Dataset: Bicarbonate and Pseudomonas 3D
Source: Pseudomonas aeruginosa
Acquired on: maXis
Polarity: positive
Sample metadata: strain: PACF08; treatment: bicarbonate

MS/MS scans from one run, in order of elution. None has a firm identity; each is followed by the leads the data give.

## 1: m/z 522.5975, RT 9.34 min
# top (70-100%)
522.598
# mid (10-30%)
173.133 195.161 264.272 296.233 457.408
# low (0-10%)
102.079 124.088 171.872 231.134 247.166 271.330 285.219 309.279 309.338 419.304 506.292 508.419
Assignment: Tentative composition C36H76N+.

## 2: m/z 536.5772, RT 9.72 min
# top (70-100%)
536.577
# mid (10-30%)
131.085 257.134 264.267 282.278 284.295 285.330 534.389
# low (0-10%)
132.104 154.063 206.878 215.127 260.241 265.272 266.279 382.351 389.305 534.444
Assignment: Tentative composition C36H74NO+.

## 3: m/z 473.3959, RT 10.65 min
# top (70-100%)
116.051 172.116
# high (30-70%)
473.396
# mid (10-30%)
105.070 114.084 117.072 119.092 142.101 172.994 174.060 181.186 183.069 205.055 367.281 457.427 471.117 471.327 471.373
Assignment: Small ions: 105.070 C8H9+. No formula scored well. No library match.

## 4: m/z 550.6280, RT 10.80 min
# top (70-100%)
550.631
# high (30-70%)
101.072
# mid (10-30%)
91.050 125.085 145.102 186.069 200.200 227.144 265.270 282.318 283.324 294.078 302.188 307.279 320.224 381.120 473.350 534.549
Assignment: Tentative composition C38H80N+. Much of the strong signal is not assigned to this ion.

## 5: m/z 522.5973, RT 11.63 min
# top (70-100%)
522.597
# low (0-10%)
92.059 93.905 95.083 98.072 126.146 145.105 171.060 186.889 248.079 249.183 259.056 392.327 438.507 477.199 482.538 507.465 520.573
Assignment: Tentative composition C36H76N+.

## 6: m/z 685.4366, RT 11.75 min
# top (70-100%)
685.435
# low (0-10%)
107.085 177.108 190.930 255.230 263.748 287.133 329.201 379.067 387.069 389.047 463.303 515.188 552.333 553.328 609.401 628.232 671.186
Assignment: The ion is C42H63NaO4P+. Another ion of the same compound would help confirm this.

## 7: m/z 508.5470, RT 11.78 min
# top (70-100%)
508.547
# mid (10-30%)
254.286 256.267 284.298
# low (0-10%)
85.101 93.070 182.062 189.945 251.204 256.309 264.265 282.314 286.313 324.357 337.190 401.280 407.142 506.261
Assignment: Tentative composition C34H70NO+. This scan alone may not settle the call.

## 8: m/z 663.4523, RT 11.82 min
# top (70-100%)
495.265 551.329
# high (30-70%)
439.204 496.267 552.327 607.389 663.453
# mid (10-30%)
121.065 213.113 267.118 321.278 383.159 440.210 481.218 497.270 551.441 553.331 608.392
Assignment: [M+H]+ of C42H63O4P; best candidate, uncertain: Tris(2,4-di-tert-butylphenyl)phosphate, CC(C)(C)c1ccc(OP(=O)(Oc2ccc(C(C)(C)C)cc2C(C)(C)C)Oc2ccc(C(C)(C)C)cc2C(C)(C)C)c(C(C)(C)C)c1.

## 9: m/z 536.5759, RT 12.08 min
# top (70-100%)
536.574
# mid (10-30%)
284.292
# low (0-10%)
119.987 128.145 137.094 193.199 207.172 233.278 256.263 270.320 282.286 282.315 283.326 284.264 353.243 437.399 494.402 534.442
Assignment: Tentative composition C36H74NO+. This scan alone may not settle the call.

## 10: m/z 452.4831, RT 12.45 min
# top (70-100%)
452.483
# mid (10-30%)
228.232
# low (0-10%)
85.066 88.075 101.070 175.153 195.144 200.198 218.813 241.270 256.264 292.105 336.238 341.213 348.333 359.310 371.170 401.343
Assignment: Tentative composition C30H62NO+.

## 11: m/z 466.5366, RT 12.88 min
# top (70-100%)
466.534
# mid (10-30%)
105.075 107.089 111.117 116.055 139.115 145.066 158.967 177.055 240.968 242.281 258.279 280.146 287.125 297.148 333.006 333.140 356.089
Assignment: Tentative composition C32H68N+. This scan alone may not settle the call. Much of the strong signal is not assigned to this ion.
